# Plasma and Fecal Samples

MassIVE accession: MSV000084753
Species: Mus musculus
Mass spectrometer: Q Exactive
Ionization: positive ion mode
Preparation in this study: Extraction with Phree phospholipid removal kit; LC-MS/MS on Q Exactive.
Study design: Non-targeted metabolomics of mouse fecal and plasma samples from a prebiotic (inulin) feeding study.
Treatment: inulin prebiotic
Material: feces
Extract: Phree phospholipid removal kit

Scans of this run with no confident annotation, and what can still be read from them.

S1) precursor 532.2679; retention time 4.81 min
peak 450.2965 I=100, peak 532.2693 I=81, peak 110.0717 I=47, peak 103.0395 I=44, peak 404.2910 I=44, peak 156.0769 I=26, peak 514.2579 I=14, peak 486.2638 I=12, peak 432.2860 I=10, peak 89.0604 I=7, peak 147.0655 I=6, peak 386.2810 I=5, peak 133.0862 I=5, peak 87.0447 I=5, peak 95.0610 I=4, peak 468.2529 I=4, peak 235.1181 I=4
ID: Precursor loses H2O to 514.2579, CH2O2 to 486.2638. Small ions: 156.0769 C6H10N3O2+, 103.0395 C4H7O3+, 89.0604 C4H9O2+. Candidate ion formulas, none certain: C24H42N3O8S+ (score 0.48, explains 100%). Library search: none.

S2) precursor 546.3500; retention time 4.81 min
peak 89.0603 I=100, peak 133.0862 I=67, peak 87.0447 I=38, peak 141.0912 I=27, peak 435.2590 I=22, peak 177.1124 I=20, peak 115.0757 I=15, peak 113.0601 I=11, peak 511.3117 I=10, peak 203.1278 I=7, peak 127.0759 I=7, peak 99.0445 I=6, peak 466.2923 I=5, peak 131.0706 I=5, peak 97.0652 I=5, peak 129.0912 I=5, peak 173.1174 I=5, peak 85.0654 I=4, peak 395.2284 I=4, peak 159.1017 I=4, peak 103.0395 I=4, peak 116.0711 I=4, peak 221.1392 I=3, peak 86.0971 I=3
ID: Small ions: 133.0862 C6H13O3+, 131.0706 C6H11O3+, 127.0759 C7H11O2+, 115.0757 C6H11O2+, 113.0601 C6H9O2+, 99.0445 C5H7O2+, 89.0603 C4H9O2+, 87.0447 C4H7O2+. Possible markers: 133.0862 (polyethylene glycol unit), 89.0603 (polyethylene glycol unit). Candidate ion formulas, none certain: C24H52NO12+ (score 0.13, explains 94%). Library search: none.

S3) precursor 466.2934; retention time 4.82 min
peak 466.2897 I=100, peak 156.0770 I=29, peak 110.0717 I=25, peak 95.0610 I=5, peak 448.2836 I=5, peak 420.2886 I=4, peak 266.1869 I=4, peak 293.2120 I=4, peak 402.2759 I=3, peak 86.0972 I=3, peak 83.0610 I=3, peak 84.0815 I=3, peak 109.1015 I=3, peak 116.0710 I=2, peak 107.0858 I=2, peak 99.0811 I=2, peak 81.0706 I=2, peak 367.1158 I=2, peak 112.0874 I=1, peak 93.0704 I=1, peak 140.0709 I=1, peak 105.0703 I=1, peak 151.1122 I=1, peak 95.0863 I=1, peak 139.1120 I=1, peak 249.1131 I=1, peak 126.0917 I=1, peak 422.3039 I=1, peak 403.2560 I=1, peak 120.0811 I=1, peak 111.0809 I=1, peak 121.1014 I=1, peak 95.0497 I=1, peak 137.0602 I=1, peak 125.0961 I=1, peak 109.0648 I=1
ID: Ion formula probably C24H40N3O6+.
Peak formulas, by exact mass: 81.0706 C6H9+ | 83.0610 C4H7N2+ | 84.0815 C5H10N+ | 86.0972 C5H12N+ | 93.0704 C7H9+ | 95.0610 C5H7N2+ | 95.0863 C7H11+ | 99.0811 C6H11O+ | 105.0703 C8H9+ | 107.0858 C8H11+ | 109.1015 C8H13+ | 110.0717 C5H8N3+ | 112.0874 C5H10N3+ | 116.0710 C5H10NO2+ | 120.0811 C8H10N+ | 126.0917 C7H12NO+ | 139.1120 C9H15O+ | 140.0709 C7H10NO2+ | 151.1122 C10H15O+ | 156.0770 C6H10N3O2+ | 249.1131 C14H17O4+ | 266.1869 C14H24N3O2+ | 293.2120 C18H29O3+ | 402.2759 C23H36N3O3+ | 420.2886 C23H38N3O4+ | 422.3039 C23H40N3O4+ | 448.2836 C24H38N3O5+ | 466.2897 C24H40N3O6+ (precursor)

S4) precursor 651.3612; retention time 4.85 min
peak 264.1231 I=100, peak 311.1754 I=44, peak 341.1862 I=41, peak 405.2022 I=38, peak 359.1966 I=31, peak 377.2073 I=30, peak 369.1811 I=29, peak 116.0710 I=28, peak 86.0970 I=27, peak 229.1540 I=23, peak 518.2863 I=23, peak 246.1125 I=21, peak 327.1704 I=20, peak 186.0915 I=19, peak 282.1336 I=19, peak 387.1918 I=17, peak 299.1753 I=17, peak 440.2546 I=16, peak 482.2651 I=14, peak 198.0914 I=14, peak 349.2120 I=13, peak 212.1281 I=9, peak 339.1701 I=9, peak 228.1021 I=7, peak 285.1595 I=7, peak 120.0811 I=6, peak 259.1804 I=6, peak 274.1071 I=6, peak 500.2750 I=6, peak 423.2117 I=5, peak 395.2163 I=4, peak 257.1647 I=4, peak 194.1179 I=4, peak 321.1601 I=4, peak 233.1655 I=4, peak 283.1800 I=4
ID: Likely formula C32H50N4O10 ([M+H]+, ion C32H51N4O10+). Class: Carboxylic acids and derivatives.
Peak formulas, by exact mass: 86.0970 C5H12N+ | 116.0710 C5H10NO2+ | 120.0811 C8H10N+ | 186.0915 C12H12NO+ | 198.0914 C13H12NO+ | 212.1281 C11H18NO3+ | 228.1021 C14H14NO2+ | 229.1540 C11H21N2O3+ | 246.1125 C14H16NO3+ | 257.1647 C16H21N2O+ | 259.1804 C16H23N2O+ | 264.1231 C14H18NO4+ | 274.1071 C15H16NO4+ | 282.1336 C14H20NO5+ | 285.1595 C17H21N2O2+ | 299.1753 C18H23N2O2+ | 311.1754 C19H23N2O2+ | 327.1704 C19H23N2O3+ | 339.1701 C20H23N2O3+ | 341.1862 C20H25N2O3+ | 349.2120 C19H29N2O4+ | 359.1966 C20H27N2O4+ | 369.1811 C21H25N2O4+ | 377.2073 C20H29N2O5+ | 387.1918 C21H27N2O5+ | 405.2022 C21H29N2O6+ | 423.2117 C21H31N2O7+ | 440.2546 C25H34N3O4+ | 500.2750 C27H38N3O6+ | 518.2863 C27H40N3O7+

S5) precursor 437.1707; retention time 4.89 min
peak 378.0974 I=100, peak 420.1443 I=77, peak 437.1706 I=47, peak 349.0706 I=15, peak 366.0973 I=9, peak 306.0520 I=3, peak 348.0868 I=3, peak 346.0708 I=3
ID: Precursor loses NH3 to 420.1443, C3H9N to 378.0974. Candidate ion formulas, none certain: C24H25N2O6+ (score 0.72, explains 85%); C16H29N4O8S+ (score 0.25, explains 93%). If C24H25N2O6+: main product ions: 420.1443 C24H22NO6+, 378.0974 C21H16NO6+, 366.0973 C20H16NO6+, 349.0706 C20H13O6+. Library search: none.

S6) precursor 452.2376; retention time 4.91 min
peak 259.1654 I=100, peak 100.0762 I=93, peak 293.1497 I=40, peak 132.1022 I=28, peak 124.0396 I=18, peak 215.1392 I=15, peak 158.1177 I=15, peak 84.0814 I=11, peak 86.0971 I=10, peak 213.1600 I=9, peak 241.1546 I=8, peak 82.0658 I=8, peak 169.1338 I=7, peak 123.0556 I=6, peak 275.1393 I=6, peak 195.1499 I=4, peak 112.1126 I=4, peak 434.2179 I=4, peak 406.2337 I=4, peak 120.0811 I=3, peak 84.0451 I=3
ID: Ion formula probably C22H34N3O7+.
Peak formulas, by exact mass: 82.0658 C5H8N+ | 84.0814 C5H10N+ | 86.0971 C5H12N+ | 100.0762 C5H10NO+ | 123.0556 C6H7N2O+ | 124.0396 C6H6NO2+ | 132.1022 C6H14NO2+ | 158.1177 C8H16NO2+ | 169.1338 C9H17N2O+ | 195.1499 C11H19N2O+ | 213.1600 C11H21N2O2+ | 215.1392 C10H19N2O3+ | 241.1546 C12H21N2O3+ | 259.1654 C12H23N2O4+ | 275.1393 C15H19N2O3+ | 293.1497 C15H21N2O4+

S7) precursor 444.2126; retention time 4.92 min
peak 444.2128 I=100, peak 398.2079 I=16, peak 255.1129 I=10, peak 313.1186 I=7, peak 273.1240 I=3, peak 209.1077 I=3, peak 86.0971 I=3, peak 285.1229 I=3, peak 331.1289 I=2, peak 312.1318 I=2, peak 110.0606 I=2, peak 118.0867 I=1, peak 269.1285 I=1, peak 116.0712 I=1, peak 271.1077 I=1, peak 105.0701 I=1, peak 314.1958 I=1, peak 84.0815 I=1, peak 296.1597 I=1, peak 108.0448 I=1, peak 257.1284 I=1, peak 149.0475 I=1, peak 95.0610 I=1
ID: [M+H]+ of C23H29N3O6; a weak lead is CC(C)CC(NC(Cc1cncn1C(Cc1ccccc1)C1=COCO1)C(=O)O)C(=O)O or something close to it. Class: Carboxylic acids and derivatives.
Peak formulas, by exact mass: 84.0815 C5H10N+ | 86.0971 C5H12N+ | 105.0701 C8H9+ | 110.0606 C6H8NO+ | 116.0712 C5H10NO2+ | 118.0867 C5H12NO2+ | 209.1077 C14H13N2+ | 255.1129 C15H15N2O2+ | 269.1285 C16H17N2O2+ | 271.1077 C15H15N2O3+ | 273.1240 C15H17N2O3+ | 285.1229 C16H17N2O3+ | 296.1597 C14H22N3O4+ | 312.1318 C14H20N2O6+• | 313.1186 C17H17N2O4+ | 331.1289 C17H19N2O5+ | 398.2079 C22H28N3O4+ | 444.2128 C23H30N3O6+ (precursor)
Ranked candidates for C23H29N3O6 [M+H]+: CC(C)CC(NC(Cc1cncn1C(Cc1ccccc1)C1=COCO1)C(=O)O)C(=O)O 0.51 | something else 0.49

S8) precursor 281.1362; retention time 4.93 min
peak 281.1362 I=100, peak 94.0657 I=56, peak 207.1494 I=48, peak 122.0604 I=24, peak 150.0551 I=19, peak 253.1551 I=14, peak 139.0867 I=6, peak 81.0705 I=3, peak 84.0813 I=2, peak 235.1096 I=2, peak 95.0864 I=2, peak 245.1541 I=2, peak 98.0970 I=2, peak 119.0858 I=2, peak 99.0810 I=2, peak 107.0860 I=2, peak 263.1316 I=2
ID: Composition C13H22NaO5+; not identified further. This ion alone may not settle the call. Some main peaks are unassigned, so the spectrum may be mixed.

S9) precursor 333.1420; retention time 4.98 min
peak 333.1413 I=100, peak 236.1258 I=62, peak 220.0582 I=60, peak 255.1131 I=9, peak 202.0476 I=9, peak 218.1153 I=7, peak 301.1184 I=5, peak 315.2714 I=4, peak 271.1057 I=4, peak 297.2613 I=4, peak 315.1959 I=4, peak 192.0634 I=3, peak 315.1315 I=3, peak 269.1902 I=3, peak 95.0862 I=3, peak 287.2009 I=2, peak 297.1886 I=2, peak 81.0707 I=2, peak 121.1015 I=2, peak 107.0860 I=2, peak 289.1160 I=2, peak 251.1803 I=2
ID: Candidate ion formulas, none certain: C15H22N2NaO5+ (score 0.30, explains 74%). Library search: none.

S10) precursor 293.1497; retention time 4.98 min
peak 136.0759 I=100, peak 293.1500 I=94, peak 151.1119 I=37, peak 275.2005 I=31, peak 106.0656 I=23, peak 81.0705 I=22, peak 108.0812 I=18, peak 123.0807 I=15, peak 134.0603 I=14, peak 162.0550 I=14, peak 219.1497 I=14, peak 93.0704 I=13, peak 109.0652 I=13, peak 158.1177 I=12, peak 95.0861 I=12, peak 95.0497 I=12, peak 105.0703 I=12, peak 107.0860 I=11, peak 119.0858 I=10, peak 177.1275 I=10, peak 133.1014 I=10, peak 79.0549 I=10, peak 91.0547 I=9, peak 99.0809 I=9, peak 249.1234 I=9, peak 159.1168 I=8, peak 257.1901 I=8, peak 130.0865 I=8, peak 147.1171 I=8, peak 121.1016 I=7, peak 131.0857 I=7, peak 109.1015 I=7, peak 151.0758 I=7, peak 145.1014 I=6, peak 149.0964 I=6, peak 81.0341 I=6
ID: Ion formula probably C15H21N2O4+. This spectrum alone may not be enough to confirm it.
Peak formulas, by exact mass: 79.0549 C6H7+ | 81.0341 C5H5O+ | 81.0705 C6H9+ | 91.0547 C7H7+ | 93.0704 C7H9+ | 95.0497 C6H7O+ | 95.0861 C7H11+ | 99.0809 C6H11O+ | 105.0703 C8H9+ | 106.0656 C7H8N+ | 107.0860 C8H11+ | 108.0812 C7H10N+ | 109.0652 C7H9O+ | 109.1015 C8H13+ | 119.0858 C9H11+ | 121.1016 C9H13+ | 123.0807 C8H11O+ | 130.0865 C6H12NO2+ | 131.0857 C10H11+ | 133.1014 C10H13+ | 134.0603 C8H8NO+ | 136.0759 C8H10NO+ | 145.1014 C11H13+ | 147.1171 C11H15+ | 149.0964 C10H13O+ | 151.0758 C9H11O2+ | 151.1119 C10H15O+ | 158.1177 C8H16NO2+ | 159.1168 C12H15+ | 162.0550 C9H8NO2+ | 177.1275 C12H17O+ | 219.1497 C13H19N2O+ | 249.1234 C13H17N2O3+ | 293.1500 C15H21N2O4+ (precursor)

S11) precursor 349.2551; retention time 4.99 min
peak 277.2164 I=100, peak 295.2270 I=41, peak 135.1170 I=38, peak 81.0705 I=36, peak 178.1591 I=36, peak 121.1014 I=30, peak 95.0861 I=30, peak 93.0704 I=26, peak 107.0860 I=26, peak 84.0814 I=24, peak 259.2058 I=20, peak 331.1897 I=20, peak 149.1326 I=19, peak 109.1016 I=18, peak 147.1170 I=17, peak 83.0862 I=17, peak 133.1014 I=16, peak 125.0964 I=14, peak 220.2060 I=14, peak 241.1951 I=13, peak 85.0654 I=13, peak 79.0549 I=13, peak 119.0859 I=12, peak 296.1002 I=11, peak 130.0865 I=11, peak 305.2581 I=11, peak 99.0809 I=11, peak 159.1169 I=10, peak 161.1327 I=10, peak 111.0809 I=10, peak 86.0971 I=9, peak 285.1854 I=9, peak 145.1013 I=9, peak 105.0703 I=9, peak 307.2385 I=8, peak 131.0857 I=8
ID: Small ions: 161.1327 C12H17+, 159.1169 C12H15+, 149.1326 C11H17+, 147.1170 C11H15+, 145.1013 C11H13+, 135.1170 C10H15+, 133.1014 C10H13+, 131.0857 C10H11+, 130.0865 C6H12NO2+, 125.0964 C8H13O+, 121.1014 C9H13+, 119.0859 C9H11+, 111.0809 C7H11O+, 109.1016 C8H13+, 107.0860 C8H11+, 105.0703 C8H9+, 99.0809 C6H11O+, 95.0861 C7H11+, 93.0704 C7H9+, 86.0971 C5H12N+, 85.0654 C5H9O+, 84.0814 C5H10N+, 83.0862 C6H11+, 81.0705 C6H9+, 79.0549 C6H7+. Possible markers: 84.0814 (lysine or pipecolate immonium). Formula: undetermined. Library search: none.

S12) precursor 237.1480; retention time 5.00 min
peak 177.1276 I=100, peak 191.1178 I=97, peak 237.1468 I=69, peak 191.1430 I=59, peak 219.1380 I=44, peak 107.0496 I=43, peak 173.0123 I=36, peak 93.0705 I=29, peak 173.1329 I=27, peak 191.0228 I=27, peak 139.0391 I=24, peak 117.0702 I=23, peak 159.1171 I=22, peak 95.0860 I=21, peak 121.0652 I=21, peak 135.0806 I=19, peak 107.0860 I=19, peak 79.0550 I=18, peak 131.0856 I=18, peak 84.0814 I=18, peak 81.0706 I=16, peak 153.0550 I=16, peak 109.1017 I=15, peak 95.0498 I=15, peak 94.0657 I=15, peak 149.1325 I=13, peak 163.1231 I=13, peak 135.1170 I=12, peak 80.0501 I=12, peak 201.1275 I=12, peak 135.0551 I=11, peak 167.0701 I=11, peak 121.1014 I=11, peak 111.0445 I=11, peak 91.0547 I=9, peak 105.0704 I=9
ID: Precursor loses H2O to 219.1380, CH2O2 to 191.1430, C2H4O2 to 177.1276, CH2O2 + H2O to 173.1329. Small ions: 173.1329 C13H17+, 163.1231 C10H15N2+, 159.1171 C12H15+, 153.0550 C8H9O3+, 149.1325 C11H17+, 135.1170 C10H15+, 135.0806 C9H11O+, 131.0856 C10H11+, 121.1014 C9H13+, 121.0652 C8H9O+, 117.0702 C9H9+, 111.0445 C6H7O2+, 109.1017 C8H13+, 107.0860 C8H11+, 107.0496 C7H7O+, 105.0704 C8H9+, 95.0860 C7H11+, 95.0498 C6H7O+, 93.0705 C7H9+, 91.0547 C7H7+, 84.0814 C5H10N+, 81.0706 C6H9+, 79.0550 C6H7+. Possible markers: 84.0814 (lysine or pipecolate immonium). Formula: undetermined. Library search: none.

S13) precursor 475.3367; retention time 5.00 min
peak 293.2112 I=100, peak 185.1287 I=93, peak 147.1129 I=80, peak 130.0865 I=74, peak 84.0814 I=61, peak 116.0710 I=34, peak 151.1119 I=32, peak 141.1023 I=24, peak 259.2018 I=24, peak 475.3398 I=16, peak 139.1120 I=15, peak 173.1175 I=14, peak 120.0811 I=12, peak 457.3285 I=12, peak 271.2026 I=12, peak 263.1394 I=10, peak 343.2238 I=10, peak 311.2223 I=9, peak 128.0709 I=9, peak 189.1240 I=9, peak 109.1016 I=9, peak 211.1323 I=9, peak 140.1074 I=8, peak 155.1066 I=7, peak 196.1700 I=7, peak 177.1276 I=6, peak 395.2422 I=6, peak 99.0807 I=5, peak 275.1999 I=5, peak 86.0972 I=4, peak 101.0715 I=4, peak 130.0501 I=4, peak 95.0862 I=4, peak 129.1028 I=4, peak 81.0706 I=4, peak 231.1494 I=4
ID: Precursor loses H2O to 457.3285. Small ions: 147.1129 C6H15N2O2+, 140.1074 C8H14NO+, 139.1120 C9H15O+, 130.0865 C6H12NO2+, 128.0709 C6H10NO2+, 120.0811 C8H10N+, 116.0710 C5H10NO2+, 109.1016 C8H13+, 84.0814 C5H10N+. Possible markers: 84.0814 (lysine or pipecolate immonium). Candidate ion formulas, none certain: C24H47N2O7+ (score 0.43, explains 87%). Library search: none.

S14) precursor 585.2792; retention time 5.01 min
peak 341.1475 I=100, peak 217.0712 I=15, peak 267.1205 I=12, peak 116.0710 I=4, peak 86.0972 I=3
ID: Candidate ion formulas, none certain: C29H42N2NaO9+ (score 0.14, explains 96%). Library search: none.

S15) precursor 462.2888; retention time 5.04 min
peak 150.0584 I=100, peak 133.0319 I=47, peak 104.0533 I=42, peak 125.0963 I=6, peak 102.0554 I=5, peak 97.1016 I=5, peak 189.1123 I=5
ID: Ion formula probably C23H44NO6S+.
Peak formulas, by exact mass: 97.1016 C7H13+ | 102.0554 C4H8NO2+ | 104.0533 C4H10NS+ | 125.0963 C8H13O+ | 133.0319 C5H9O2S+ | 150.0584 C5H12NO2S+ | 189.1123 C9H17O4+

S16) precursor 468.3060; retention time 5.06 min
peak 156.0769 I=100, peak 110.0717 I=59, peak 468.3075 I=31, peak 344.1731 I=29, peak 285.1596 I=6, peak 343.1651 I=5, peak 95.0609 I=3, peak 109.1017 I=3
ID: Likely formula C24H41N3O6 ([M+H]+, ion C24H42N3O6+). Class: Carboxylic acids and derivatives. A better scan would help confirm this.
Peak formulas, by exact mass: 110.0717 C5H8N3+ | 156.0769 C6H10N3O2+ | 468.3075 C24H42N3O6+ (precursor)
